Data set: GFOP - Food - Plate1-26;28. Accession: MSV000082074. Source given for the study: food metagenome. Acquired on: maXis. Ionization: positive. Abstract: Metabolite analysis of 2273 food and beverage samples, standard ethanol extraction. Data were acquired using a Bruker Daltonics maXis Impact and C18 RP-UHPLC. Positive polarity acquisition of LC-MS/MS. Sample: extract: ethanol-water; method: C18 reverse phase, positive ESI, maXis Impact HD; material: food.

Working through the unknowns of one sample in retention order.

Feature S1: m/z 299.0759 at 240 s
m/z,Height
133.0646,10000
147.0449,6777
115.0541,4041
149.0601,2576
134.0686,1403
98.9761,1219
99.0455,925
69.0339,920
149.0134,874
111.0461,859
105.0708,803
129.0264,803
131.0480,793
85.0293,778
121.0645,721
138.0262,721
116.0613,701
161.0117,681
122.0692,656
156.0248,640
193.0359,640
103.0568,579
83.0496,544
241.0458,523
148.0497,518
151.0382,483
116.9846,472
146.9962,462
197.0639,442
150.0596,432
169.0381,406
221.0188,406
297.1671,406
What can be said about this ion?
By mass alone: 133.0646 C9H9O+, 121.0645 C8H9O+, 83.0496 C5H7O+, 69.0339 C4H5O+.

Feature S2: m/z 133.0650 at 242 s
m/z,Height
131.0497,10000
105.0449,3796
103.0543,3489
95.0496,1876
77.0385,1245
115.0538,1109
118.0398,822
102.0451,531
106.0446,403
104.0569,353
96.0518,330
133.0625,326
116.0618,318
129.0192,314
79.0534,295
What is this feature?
The ion is C9H9O+.

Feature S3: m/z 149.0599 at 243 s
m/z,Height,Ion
103.0545,10000,C8H7+ (loss of CH2O2)
91.0547,9512,C7H7+ (loss of C2H2O2)
105.0451,8750,
131.0494,4087,C9H7O+ (loss of H2O)
95.0494,3718,C6H7O+ (loss of C3H2O)
77.0395,2893,C6H5+ (loss of C3H4O2)
147.0443,2556,
102.0465,1034,C8H6+•
92.0582,1024,
104.0577,1018,
121.0650,1010,C8H9O+ (loss of CO)
106.0477,540,
65.0394,448,C5H5+ (loss of C4H4O2)
93.0697,441,C7H9+ (loss of C2O2)
132.0524,402,
107.0503,251,
96.0519,235,
78.0434,215,
Best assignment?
C9H9O2+; most likely C9H8O2 as [M+H]+. No structure assigned. Confidence 0.81.

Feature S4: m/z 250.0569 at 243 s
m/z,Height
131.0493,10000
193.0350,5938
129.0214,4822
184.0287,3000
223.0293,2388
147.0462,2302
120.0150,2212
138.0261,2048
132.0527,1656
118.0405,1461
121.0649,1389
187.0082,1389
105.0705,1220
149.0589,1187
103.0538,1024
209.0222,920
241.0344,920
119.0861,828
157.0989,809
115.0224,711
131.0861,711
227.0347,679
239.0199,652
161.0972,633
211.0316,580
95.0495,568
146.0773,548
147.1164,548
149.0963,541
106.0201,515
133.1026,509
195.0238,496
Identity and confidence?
By mass alone: 118.0405 C6H4N3+. Formula candidates: C9H16NO3S2+, score 0.08.

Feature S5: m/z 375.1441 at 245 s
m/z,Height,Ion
179.0707,10000,C10H11O3+
147.0435,8311,C9H7O2+
161.0588,3931,
119.0489,2267,C8H7O+
133.0644,1761,C9H9O+
211.1706,1444,
135.1168,1385,C10H15+
109.1024,1353,C8H13+
193.1584,1268,
148.0488,898,
162.0611,802,
180.0738,768,
119.0856,701,C9H11+
91.0539,670,C7H7+
175.1492,648,C13H19+
151.1485,631,
151.1125,583,C10H15O+
105.0678,539,
137.0571,511,
137.0963,415,C9H13O+
146.0368,410,
149.1314,396,
136.0490,353,
151.0428,351,
136.1191,331,
107.0852,325,
121.0657,320,
167.0665,309,
133.1000,306,
121.0983,286,
194.1625,283,
181.0775,280,
81.0704,275,
164.0459,252,
151.0759,244,
165.0600,233,
Best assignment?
C20H23O7+; most likely C20H22O7 as [M+H]+. No structure assigned. Confidence 0.73.
Structure candidates for C20H22O7 [M+H]+, most likely first: Erythro-Guaiacylglycerol-beta-coniferyl aldehyde ether, COc1cc(C(O)C(CO)Oc2ccc(C=CC=O)cc2OC)ccc1O (0.21); COc1cc(C(O)C(O)COc2ccc(C=CC=O)cc2OC)ccc1O (0.12); not listed (0.67)

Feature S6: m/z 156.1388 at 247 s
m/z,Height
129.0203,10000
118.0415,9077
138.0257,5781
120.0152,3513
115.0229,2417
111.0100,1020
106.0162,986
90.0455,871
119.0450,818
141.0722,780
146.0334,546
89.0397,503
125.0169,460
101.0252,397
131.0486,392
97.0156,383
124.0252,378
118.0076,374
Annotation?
Tentative composition C9H18NO+. Much of the strong signal is not assigned to this ion.

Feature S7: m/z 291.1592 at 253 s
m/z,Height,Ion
147.0443,10000,C9H7O2+
157.1013,2544,C12H13+
185.1336,2264,C14H17+
213.1279,2239,C15H17O+ (loss of C2H6O3)
143.0858,1554,C11H11+
133.0646,1486,C9H9O+
145.1007,1119,C11H13+
185.0955,1116,C13H13O+
227.1433,1091,C16H19O+ (loss of CH2O2 + H2O)
209.1343,985,
119.0858,917,C9H11+
171.1173,889,C13H15+
231.1398,885,
105.0702,817,C8H9+
158.1075,800,
161.0960,796,C11H13O+
147.0801,792,C10H11O+
245.1553,783,
148.0465,775,
115.0550,646,C9H7+
133.0993,642,
195.1186,642,
273.1485,640,C17H21O3+ (loss of H2O)
173.0976,622,
129.0703,594,C10H9+
199.1134,576,
255.1391,545,C17H19O2+ (loss of 2 H2O)
142.0776,504,
199.1495,499,
171.0798,495,C12H11O+
103.0536,483,C8H7+
181.1028,460,
137.0609,454,C8H9O2+
107.0860,445,C8H11+
175.1108,435,
217.1209,435,
Identity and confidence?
C17H23O4+; most likely C17H22O4 as [M+H]+. No structure assigned. Confidence 0.82.

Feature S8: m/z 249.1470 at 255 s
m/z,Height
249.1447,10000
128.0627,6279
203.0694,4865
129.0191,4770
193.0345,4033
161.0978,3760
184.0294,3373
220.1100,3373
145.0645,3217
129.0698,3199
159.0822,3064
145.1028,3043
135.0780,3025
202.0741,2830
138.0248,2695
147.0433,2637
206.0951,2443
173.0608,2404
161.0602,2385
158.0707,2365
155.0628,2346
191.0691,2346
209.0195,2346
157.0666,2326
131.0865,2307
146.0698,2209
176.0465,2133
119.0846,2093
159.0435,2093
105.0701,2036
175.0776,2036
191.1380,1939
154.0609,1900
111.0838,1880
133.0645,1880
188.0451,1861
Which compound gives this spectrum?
By mass alone: 145.0645 C10H9O+, 129.0698 C10H9+, 105.0701 C8H9+.

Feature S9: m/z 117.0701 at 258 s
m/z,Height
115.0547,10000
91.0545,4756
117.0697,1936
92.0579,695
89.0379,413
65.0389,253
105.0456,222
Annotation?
The ion is C9H9+.

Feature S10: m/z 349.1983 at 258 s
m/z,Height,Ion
165.0910,10000,C10H13O2+
285.1850,9014,
225.1641,8535,C17H21+
243.1744,5161,C17H23O+
313.1805,4216,
253.1589,4114,C18H21O+ (loss of H9NaO4)
205.1223,3818,C13H17O2+
271.1686,3723,
213.1265,2605,
149.0962,2289,C10H13O+
211.1114,2213,C15H15O+
229.1218,2151,C15H17O2+
147.0806,1796,C10H11O+
226.1686,1777,
183.1166,1661,C14H15+
286.1885,1659,
267.1739,1619,
243.1399,1503,
225.1287,1483,C16H17O+
177.1270,1454,C12H17O+
197.1329,1323,C15H17+
228.1144,1321,
175.0751,1212,C11H11O2+
269.1902,1143,
227.1430,1131,C16H19O+
166.0944,1072,
201.1277,1006,
119.0853,1002,C9H11+
239.1784,975,
295.1702,968,
187.1126,956,C13H15O+
254.1631,944,
244.1783,937,
314.1831,927,
210.1402,895,
215.1423,892,
Annotation?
Tentative composition C18H30NaO5+. This spectrum alone may not be enough to confirm it. Confidence 0.54.

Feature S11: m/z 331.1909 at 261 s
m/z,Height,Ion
137.0594,10000,C8H9O2+
151.0762,5127,C9H11O2+
227.1074,4624,C15H15O2+
163.0751,4233,C10H11O2+
253.1235,3687,C17H17O2+ (loss of C3H10O2)
195.0813,3408,
253.0872,3391,
165.0919,3330,C10H13O2+
255.1012,3313,
225.0909,2896,
285.1125,2595,
159.1164,2446,C12H15+
221.0971,2390,
267.1022,2272,
157.0642,2175,C11H9O+
205.1225,2056,C13H17O2+
187.1120,1885,C13H15O+
189.0919,1814,C12H13O2+
189.1278,1785,C13H17O+
221.0596,1740,
91.0554,1617,C7H7+
223.0747,1603,
269.0829,1591,
129.0705,1576,C10H9+
149.0593,1572,C9H9O2+
193.0638,1528,
161.0620,1469,
167.0854,1447,C13H11+
196.0860,1401,
272.1023,1390,
210.0668,1361,
165.0733,1320,
193.1032,1290,
177.1276,1256,C12H17O+
253.1584,1252,C18H21O+ (loss of C2H6O3)
224.0828,1230,
Which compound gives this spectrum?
C20H27O4+; most likely C20H26O4 as [M+H]+. No structure assigned. Confidence 0.73.
Structure candidates for C20H26O4 [M+H]+, most likely first: dihydroguaiaretic acid, COc1cc(CC(C)C(C)Cc2ccc(O)c(OC)c2)ccc1O (0.27); not listed (0.73)

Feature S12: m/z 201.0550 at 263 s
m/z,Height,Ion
155.0596,10000,
115.0544,8159,C9H7+ (loss of C3H2O3)
128.0618,5874,C10H8+•
127.0547,2786,C10H7+ (loss of C2H2O3)
145.0648,2123,C10H9O+ (loss of C2O2)
133.0642,1487,
117.0700,1407,C9H9+ (loss of C3O3)
129.0676,1267,
105.0701,1096,
156.0620,752,
91.0541,712,
116.0573,680,
183.0435,651,C12H7O2+ (loss of H2O)
103.0544,540,C8H7+ (loss of C4H2O3)
157.0654,520,
126.0464,289,
146.0661,284,
105.0434,258,
What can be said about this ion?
The ion is C12H9O3+. Confidence 1.00.

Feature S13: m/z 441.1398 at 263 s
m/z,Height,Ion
147.0445,10000,C9H7O2+
148.0470,1948,
201.0555,1194,C12H9O3+
202.0558,1138,
165.0565,1132,
127.0392,705,C6H7O3+
281.1455,618,
439.2253,618,
177.0562,612,
273.0380,612,
229.0886,606,
157.0664,557,
115.0558,532,
85.0352,507,
116.0579,507,
331.1943,489,
Annotation?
Tentative composition C20H25O11+. Confidence 0.76.

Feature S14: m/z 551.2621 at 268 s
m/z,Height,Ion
287.1258,10000,C15H20NaO4+
288.1290,1908,
289.1400,1682,
290.1444,289,
291.1574,280,
177.0551,260,
147.0460,222,
137.0586,212,
What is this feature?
Tentative composition C30H40NaO8+. This scan alone may not settle the call. Confidence 0.90.

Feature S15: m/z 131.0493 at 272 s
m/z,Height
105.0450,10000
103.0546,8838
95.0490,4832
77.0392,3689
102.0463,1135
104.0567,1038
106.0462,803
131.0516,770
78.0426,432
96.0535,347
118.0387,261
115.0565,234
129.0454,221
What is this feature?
The ion is C9H7O+.

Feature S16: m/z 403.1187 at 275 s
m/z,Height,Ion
251.0703,10000,C16H11O3+
403.1187,2644,C24H19O6+ (precursor)
252.0742,2150,
239.0699,1366,C15H11O3+
281.0806,930,C17H13O4+
253.0792,374,
147.0448,276,
Which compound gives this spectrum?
Tentative composition C24H19O6+. Confidence 0.66.
